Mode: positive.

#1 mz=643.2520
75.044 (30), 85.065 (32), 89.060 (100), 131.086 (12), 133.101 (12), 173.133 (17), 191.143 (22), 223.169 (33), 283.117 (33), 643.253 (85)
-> By mass alone: 173.133 C13H17+, 133.101 C10H13+, 131.086 C10H11+, 89.060 C4H9O2+, 75.044 C3H7O2+. Commonly read as 89.060 (polyethylene glycol unit), though other structures fit. Observed at 5.7 min.

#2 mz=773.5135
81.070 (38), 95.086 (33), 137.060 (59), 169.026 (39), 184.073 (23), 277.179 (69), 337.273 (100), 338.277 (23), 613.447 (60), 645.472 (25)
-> By mass alone: 95.086 C7H11+, 81.070 C6H9+. Observed at 5.8 min.

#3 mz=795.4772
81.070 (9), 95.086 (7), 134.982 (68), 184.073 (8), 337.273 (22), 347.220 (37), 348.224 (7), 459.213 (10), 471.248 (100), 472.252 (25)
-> By mass alone: 95.086 C7H11+, 81.070 C6H9+. Observed at 5.8 min.

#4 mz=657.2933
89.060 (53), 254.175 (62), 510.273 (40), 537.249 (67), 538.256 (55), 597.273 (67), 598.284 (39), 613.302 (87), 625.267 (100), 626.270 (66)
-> Ion C36H41N4O8+, likely [M+H]+ of C36H40N4O8; structure open. (p = 0.75). Observed at 5.8 min.
Structure candidates for C36H40N4O8 [M+H]+, most likely first: Cc1c2[nH]c(c1CCC(=O)O)C=c1[nH]c(c(CCC(=O)O)c1C)=Cc1[nH]c(c(CCC(=O)O)c1C)C=c1[nH]c(c(CCC(=O)O)c1C)=C2 0.43; COC(=O)Cc1c(CC(=O)OC)c2cc3nc(cc4[nH]c(cc5nc(cc1[nH]2)C(C)(C)C=5)c(CC(=O)OC)c4CC(=O)OC)C(C)(C)C=3 0.12; Cc1c2[nH]c(c1CCC(=O)O)C=c1[nH]c(c(CCC(=O)O)c1C)=Cc1[nH]c(c(C)c1CCC(=O)O)C=c1[nH]c(c(CCC(=O)O)c1C)=C2 0.04; not listed 0.41
Peak formulas, by exact mass: 625.267 C35H37N4O7+ (CH4O lost); 613.302 C35H41N4O6+ (CO2 lost); 597.273 C34H37N4O6+ (C2H4O2 lost); 254.175 C14H24NO3+

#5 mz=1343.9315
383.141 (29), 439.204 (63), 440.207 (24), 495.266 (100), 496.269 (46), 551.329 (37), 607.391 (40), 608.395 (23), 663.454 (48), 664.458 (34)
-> A weak lead: PA 33:1, C36H69O8P, [2M+Na]+. This ion alone may not settle the call. (p = 0.63). Observed at 5.9 min.

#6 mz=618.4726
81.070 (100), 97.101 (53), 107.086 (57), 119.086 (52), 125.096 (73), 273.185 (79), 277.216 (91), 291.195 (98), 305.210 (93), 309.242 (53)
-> Ranked ion formulas (unconfirmed): C37H64NO6+, score 0.61. If right, neutral C37H60O6, [M+NH4]+. Assuming C37H64NO6+: fragments: 309.242 C19H33O3+, 305.210 C19H29O3+, 291.195 C18H27O3+, 277.216 C18H29O2+, 273.185 C18H25O2+, 125.096 C8H13O+, 119.086 C9H11+, 107.086 C8H11+, 97.101 C7H13+, 81.070 C6H9+. Observed at 6.0 min.

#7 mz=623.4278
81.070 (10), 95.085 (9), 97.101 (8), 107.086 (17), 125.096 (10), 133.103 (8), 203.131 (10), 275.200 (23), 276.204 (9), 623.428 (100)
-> By mass alone: 107.086 C8H11+, 97.101 C7H13+, 95.085 C7H11+, 81.070 C6H9+. Observed at 6.0 min.

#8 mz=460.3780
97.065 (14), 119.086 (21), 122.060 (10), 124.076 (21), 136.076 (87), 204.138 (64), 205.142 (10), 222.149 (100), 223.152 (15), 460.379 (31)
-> Ion formula probably C29H50NO3+. (p = 0.78). Observed at 6.1 min.
Peak formulas, by exact mass: 460.379 C29H50NO3+ precursor; 222.149 C13H20NO2+; 204.138 C13H18NO+; 136.076 C8H10NO+; 124.076 C7H10NO+; 122.060 C7H8NO+; 119.086 C9H11+; 97.065 C6H9O+

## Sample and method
Source: Zea mays
MS platform: Q-Exactive
Preparation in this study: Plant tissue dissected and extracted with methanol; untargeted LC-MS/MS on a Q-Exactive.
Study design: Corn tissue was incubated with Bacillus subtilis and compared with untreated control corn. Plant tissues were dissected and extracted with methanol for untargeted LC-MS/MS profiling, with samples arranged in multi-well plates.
Material: corn plant tissue
Extract: methanol
Treatment: untreated control
Title: Corn-Bacillus Interaction V
Repository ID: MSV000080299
